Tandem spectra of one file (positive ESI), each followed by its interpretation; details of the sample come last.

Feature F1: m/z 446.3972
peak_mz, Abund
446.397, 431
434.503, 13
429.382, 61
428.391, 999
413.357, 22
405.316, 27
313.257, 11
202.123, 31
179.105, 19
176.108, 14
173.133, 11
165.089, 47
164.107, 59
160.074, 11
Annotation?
Ion formula probably C29H52NO2+. Estimated probability 0.73. RT = 5.2 min.
Chance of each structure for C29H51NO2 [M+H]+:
Cc1c(C)c2c(c(C)c1NO)CCC(C)(CCCC(C)CCCC(C)CCCC(C)C)O2, p=0.10
Cc1c(N)c(C)c2c(c1CO)OC(C)(CCCC(C)CCCC(C)CCCC(C)C)CC2 (in silico), p=0.04
something else, p=0.86
Annotated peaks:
164.107 C10H14NO+
428.391 C29H50NO+ (loss of H2O)
446.397 C29H52NO2+ precursor

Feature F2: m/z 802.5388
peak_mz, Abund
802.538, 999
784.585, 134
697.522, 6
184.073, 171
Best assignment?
Ion C46H77NO8P+, likely [M+H]+ of C46H76NO8P; structure open. Likely class: Glycerophospholipids. Estimated probability 0.82. RT = 5.2 min.
Annotated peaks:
184.073 C5H15NO4P+
802.538 C46H77NO8P+ precursor

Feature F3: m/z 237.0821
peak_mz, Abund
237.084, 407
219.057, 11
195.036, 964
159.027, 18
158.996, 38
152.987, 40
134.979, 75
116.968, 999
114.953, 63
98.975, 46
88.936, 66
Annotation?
Likely calcium adduct ion: CaC8H21O3S+. Estimated probability 0.93. RT = 5.3 min

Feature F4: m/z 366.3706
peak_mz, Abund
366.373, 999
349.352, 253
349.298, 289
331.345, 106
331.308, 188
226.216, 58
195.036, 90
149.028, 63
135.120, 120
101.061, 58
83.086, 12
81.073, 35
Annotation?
Ion formula probably C24H48NO+. This scan alone may not settle the call. RT = 5.5 min

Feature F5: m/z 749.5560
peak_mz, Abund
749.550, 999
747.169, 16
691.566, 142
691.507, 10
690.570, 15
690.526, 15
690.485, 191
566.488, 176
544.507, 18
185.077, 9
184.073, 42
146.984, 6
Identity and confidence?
Ranked ion formulas (unconfirmed): C41H79N2NaO6P+ (94% of fragment height). Precursor loses C3H9N to 690.485. RT = 5.6 min

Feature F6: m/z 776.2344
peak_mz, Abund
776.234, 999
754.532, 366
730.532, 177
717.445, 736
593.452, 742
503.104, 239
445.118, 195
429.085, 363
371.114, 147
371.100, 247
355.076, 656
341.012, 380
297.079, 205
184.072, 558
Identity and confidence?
Reads as siloxane background ion. This scan alone may not settle the call. Estimated probability 0.93. RT = 5.6 min

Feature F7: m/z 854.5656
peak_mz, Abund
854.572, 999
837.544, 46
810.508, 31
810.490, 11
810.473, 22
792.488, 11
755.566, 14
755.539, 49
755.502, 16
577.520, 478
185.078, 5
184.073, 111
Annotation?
Ion formula probably C43H85NO13P+. Estimated probability 0.59. RT = 5.6 min.
Annotated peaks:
184.073 C5H15NO4P+
577.520 C37H69O4+
810.508 C40H77NO13P+ (loss of C3H8)
837.544 C43H82O13P+ (loss of NH3)
854.572 C43H85NO13P+ precursor

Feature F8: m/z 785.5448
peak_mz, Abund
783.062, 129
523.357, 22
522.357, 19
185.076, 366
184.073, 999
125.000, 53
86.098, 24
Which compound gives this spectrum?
Ion formula probably C42H78N2O9P+. Estimated probability 0.77. RT = 6.5 min.
Annotated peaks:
125.000 C2H6O4P+
184.073 C5H15NO4P+

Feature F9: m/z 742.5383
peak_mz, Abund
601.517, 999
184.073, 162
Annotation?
Ion formula probably C41H77NO8P+. Likely class: Glycerophospholipids. Estimated probability 0.83. RT = 6.6 min.
Annotated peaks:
184.073 C5H15NO4P+
601.517 C39H69O4+

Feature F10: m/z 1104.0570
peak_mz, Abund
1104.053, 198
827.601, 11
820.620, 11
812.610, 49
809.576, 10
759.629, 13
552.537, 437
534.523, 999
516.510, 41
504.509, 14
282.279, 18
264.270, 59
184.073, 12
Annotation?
Ion formula probably C70H139N2O6+. Some main peaks are unassigned, so the spectrum may be mixed. RT = 7.3 min

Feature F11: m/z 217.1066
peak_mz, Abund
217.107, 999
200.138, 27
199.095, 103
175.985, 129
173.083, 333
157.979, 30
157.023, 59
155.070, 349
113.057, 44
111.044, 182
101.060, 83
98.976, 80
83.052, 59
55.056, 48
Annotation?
Likely Lactone G (AA-DEG), O=C1CCCCC(=O)OCCOCCO1 or a close isomer (C10H16O5, [M+H]+). RT = 7.3 min

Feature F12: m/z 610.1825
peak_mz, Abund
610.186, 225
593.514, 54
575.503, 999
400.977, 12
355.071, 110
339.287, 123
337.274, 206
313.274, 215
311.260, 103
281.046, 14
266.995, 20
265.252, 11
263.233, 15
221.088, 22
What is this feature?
Reads as siloxane background ion. This scan alone may not settle the call. Estimated probability 0.93. RT = 7.7 min

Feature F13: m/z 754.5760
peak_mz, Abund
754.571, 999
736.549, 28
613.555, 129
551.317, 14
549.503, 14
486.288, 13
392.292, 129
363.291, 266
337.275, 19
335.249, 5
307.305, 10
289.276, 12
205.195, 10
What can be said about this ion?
Tentatively the lipid PE O-38:4 (C43H80NO7P, [M+H]+). Estimated probability 0.59. RT = 7.7 min.
Annotated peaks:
337.275 C21H37O3+
363.291 C23H39O3+
392.292 C20H43NO4P+
549.503 C32H70O4P+
613.555 C41H73O3+
754.571 C43H81NO7P+ precursor

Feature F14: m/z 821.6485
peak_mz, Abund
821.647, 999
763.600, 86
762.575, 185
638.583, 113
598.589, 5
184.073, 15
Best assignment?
Probably SM 41:2;O2, C46H91N2O6P, as [M+Na]+. Estimated probability 0.90. RT = 7.8 min.
Annotated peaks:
762.575 C43H82NNaO6P+ (loss of C3H9N)
763.600 C44H85NaO6P+ (loss of C2H6N2)
821.647 C46H91N2NaO6P+ precursor

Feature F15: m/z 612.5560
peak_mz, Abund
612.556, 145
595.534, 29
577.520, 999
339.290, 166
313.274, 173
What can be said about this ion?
Ion C37H74NO5+, likely [M+NH4]+ of C37H70O5; structure open. Likely class: Glycerolipids. Estimated probability 0.90. RT = 8.1 min.
Annotated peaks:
313.274 C19H37O3+
339.290 C21H39O3+
577.520 C37H69O4+ (loss of H2O + NH3)
612.556 C37H74NO5+ precursor

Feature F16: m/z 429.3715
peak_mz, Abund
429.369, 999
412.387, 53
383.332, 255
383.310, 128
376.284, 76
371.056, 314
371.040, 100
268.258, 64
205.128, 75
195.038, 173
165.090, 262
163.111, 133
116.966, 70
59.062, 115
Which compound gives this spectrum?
Precursor loses C2H6O to 383.332. Fragments with one fitting formula: 59.062 C2H7N2+. RT = 8.1 min

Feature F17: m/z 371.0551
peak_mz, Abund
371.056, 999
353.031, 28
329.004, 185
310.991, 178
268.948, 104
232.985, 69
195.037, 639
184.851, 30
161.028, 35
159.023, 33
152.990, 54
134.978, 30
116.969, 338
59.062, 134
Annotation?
Reads as metal adduct ion. Estimated probability 0.78. RT = 8.3 min

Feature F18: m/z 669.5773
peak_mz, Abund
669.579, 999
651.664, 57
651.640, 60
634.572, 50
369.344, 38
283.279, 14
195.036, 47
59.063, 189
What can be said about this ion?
Ion formula probably C39H77N2O6+. Another ion of the same compound would help confirm this. RT = 8.4 min

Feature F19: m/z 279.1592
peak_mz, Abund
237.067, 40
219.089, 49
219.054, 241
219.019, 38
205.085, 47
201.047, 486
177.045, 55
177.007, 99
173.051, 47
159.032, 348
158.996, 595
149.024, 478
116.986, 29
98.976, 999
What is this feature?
Likely calcium adduct ion: CaC10H27N2O4+. Estimated probability 0.73. RT = 8.7 min

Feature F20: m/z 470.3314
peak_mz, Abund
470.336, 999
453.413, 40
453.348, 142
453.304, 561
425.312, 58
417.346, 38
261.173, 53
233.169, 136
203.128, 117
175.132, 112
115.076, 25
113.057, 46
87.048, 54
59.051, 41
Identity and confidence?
Precursor loses NH3 to 453.304, CH3NO to 425.312. RT = 8.8 min

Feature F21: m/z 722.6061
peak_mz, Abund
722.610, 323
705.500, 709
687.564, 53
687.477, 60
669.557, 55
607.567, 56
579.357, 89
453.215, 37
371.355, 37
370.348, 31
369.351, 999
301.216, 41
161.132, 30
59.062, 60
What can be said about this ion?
Probably CE 20:4;O2, C47H76O4, as [M+NH4]+. Estimated probability 0.85. RT = 8.8 min.
Annotated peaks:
301.216 C20H29O2+
369.351 C27H45+
607.567 C39H75O4+
669.557 C47H73O2+ (loss of 2 H2O + NH3)
722.610 C47H80NO4+ precursor

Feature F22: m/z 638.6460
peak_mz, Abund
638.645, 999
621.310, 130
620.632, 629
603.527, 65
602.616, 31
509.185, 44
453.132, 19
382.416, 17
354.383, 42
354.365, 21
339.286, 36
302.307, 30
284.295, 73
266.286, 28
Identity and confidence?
Ion C41H84NO3+, likely [M+H]+ of C41H83NO3; structure open. This scan alone may not settle the call. Estimated probability 0.91. RT = 8.9 min.
Annotated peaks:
266.286 C18H36N+
284.295 C18H38NO+
302.307 C18H40NO2+
620.632 C41H82NO2+ (loss of H2O)
638.645 C41H84NO3+ precursor

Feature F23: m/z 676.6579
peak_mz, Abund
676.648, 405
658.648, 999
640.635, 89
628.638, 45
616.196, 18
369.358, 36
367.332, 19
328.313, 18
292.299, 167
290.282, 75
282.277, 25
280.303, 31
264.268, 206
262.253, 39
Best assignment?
Tentatively the lipid Cer 44:2;O2 (C44H85NO3, [M+H]+). Estimated probability 0.98. RT = 9.0 min.
Annotated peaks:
264.268 C18H34N+
292.299 C20H38N+
628.638 C43H82NO+ (loss of CH4O2)
640.635 C44H82NO+ (loss of 2 H2O)
658.648 C44H84NO2+ (loss of H2O)

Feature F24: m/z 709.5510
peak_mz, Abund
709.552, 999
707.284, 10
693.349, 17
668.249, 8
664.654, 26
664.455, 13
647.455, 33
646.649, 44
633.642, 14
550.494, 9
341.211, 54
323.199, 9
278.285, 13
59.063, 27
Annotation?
Ion formula probably C47H74NaO3+. Another ion of the same compound would help confirm this. RT = 9.0 min

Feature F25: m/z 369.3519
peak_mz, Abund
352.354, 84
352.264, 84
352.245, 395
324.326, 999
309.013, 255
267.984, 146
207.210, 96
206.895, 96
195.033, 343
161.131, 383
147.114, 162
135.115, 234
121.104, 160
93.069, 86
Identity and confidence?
No confident match or formula. RT = 9.1 min

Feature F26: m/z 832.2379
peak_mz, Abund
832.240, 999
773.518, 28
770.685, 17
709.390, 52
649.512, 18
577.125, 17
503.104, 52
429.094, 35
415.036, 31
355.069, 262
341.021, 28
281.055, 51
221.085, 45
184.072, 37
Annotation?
Reads as siloxane background ion. Estimated probability 0.95. RT = 9.1 min

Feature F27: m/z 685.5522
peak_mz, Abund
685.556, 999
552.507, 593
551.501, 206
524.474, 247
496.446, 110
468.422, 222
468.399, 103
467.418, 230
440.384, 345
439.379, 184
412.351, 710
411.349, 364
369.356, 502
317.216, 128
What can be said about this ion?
Ion formula probably C45H74NaO3+. Another ion of the same compound would help confirm this. RT = 9.2 min

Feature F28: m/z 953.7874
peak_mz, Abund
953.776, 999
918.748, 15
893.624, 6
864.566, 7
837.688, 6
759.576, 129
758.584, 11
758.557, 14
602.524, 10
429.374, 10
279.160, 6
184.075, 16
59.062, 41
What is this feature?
Ion formula probably C59H105N2O7+. Another ion of the same compound would help confirm this. RT = 9.2 min

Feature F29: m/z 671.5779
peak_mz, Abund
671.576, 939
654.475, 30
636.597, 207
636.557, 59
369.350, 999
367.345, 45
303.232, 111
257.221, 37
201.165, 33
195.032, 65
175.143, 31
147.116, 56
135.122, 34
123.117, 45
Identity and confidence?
Probably CE 20:5, C47H74O2, as [M+H]+. This scan alone may not settle the call. Estimated probability 0.75. RT = 9.3 min.
Annotated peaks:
123.117 C9H15+
147.116 C11H15+
303.232 C20H31O2+
369.350 C27H45+
671.576 C47H75O2+ precursor

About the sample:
Organism: Homo sapiens
Treatment: before aromatase inhibitor therapy
Time: baseline
Clinical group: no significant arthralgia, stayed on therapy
Method: positive mode
Material: serum
Project: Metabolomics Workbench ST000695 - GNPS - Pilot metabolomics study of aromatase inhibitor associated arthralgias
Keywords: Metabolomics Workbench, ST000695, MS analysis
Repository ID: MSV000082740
